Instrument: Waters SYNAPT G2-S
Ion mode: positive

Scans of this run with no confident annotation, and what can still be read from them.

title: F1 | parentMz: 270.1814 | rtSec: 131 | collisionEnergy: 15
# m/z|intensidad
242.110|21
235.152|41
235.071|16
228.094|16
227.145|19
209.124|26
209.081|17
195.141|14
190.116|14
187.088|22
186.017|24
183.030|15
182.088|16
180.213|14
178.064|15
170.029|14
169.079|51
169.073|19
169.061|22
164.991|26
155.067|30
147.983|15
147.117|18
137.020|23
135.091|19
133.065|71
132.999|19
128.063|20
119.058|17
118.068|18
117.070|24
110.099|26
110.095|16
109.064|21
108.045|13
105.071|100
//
Fragments with one fitting formula: 147.117 C11H15+, 117.070 C9H9+, 105.071 C8H9+. No formula scored well. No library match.

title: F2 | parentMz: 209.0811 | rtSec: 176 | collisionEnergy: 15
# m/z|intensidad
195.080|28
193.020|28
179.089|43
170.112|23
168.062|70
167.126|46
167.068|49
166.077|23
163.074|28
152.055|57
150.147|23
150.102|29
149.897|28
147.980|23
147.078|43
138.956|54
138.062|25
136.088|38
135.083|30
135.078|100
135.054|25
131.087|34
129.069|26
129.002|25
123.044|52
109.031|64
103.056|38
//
The ion is C11H13O4+. A better scan would help confirm this. Some main peaks are unassigned, so the spectrum may be mixed.

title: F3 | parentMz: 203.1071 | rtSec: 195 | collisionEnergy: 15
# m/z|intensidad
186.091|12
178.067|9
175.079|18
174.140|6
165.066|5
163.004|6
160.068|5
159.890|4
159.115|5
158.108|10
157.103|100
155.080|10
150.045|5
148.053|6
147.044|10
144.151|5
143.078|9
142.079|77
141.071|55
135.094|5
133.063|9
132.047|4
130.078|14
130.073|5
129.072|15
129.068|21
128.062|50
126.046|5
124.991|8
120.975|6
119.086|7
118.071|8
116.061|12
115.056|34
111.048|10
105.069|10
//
The ion is C13H15O2+. A better scan would help confirm this.

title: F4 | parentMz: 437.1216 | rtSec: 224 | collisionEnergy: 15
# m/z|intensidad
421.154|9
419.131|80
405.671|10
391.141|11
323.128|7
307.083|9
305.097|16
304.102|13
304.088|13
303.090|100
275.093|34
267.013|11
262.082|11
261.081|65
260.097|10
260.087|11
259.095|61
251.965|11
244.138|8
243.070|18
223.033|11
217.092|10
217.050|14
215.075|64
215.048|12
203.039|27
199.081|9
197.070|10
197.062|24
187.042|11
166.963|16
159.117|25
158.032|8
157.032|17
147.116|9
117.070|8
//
Fragments with one fitting formula: 159.117 C12H15+, 117.070 C9H9+. No formula scored well. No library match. The spectrum may be mixed.

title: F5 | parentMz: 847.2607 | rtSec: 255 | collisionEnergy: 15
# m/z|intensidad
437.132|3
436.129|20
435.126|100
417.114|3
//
Ion formula probably C38H48NaO20+. This ion alone may not settle the call. (p = 0.63)

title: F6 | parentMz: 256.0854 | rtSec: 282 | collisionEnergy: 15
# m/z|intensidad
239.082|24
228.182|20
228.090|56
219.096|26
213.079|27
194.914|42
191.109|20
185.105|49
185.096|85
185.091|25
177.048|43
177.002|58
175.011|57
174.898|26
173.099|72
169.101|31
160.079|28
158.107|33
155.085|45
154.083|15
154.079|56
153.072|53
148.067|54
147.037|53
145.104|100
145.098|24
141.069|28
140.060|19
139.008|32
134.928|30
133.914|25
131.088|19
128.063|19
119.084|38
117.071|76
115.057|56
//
Losses from the precursor: CO to 228.090, HNCO to 213.079. Fragments with one fitting formula: 117.071 C9H9+. No formula scored well. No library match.

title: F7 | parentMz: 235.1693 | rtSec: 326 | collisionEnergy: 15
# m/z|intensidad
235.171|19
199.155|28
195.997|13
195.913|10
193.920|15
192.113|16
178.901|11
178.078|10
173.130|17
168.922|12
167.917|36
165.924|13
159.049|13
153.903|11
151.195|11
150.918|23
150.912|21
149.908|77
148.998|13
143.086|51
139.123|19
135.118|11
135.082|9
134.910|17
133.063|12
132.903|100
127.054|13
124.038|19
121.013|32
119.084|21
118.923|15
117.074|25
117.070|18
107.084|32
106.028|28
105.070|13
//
Ion formula probably C15H23O2+. Some main peaks are unassigned, so the spectrum may be mixed.

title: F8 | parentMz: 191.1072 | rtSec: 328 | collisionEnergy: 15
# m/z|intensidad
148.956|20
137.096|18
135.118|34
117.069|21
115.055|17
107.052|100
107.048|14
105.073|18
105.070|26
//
Ion formula probably C12H15O2+. Some main peaks are unassigned, so the spectrum may be mixed. The spectrum may be mixed.

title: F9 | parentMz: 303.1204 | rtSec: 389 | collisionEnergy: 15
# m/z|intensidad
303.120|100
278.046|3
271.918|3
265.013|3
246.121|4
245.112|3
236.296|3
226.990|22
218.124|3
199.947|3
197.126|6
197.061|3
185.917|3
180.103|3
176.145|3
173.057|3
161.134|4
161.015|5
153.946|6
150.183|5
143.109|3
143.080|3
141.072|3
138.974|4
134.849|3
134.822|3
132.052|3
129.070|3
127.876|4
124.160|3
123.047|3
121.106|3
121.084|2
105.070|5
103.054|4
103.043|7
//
Fragments with one fitting formula: 129.070 C10H9+, 105.070 C8H9+, 103.054 C8H7+. No formula scored well. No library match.

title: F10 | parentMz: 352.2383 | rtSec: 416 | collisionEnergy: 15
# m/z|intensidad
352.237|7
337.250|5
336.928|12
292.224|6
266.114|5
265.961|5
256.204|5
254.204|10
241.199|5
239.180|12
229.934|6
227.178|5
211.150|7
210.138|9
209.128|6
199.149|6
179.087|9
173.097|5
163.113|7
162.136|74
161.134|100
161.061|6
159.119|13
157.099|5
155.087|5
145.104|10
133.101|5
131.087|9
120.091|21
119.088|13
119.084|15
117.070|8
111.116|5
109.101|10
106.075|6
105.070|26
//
Fragments with one fitting formula: 163.113 C11H15O+, 161.134 C12H17+, 133.101 C10H13+, 131.087 C10H11+, 111.116 C8H15+, 105.070 C8H9+. No formula scored well. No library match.

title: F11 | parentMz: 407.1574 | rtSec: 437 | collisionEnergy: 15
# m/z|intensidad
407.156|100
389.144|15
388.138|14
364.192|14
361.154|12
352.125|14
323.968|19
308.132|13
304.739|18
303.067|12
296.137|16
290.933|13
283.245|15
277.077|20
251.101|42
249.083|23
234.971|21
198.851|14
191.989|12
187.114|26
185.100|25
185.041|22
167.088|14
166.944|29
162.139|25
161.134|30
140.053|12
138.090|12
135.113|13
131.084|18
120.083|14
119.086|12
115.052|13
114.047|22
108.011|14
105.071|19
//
Losses from the precursor: CH2O2 to 361.154. Fragments with one fitting formula: 119.086 C9H11+, 105.071 C8H9+. No formula scored well. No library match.

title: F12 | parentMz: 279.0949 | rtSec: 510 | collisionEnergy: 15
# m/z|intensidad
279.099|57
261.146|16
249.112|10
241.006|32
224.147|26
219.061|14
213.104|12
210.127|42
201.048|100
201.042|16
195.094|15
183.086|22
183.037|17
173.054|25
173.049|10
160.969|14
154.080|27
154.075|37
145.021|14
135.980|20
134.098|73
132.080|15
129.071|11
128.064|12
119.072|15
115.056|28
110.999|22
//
Ion formula probably C18H16OP+. A better scan would help confirm this. Some main peaks are unassigned, so the spectrum may be mixed. The spectrum may be mixed.

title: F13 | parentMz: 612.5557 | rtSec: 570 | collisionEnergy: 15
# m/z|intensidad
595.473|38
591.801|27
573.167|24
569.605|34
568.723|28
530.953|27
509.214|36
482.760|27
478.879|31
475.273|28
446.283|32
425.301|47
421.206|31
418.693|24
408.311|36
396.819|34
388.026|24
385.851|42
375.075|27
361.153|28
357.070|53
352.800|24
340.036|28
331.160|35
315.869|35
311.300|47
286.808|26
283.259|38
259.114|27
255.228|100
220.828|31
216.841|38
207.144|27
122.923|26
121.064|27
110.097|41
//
Ion formula probably C37H74NO5+. Some main peaks are unassigned, so the spectrum may be mixed.
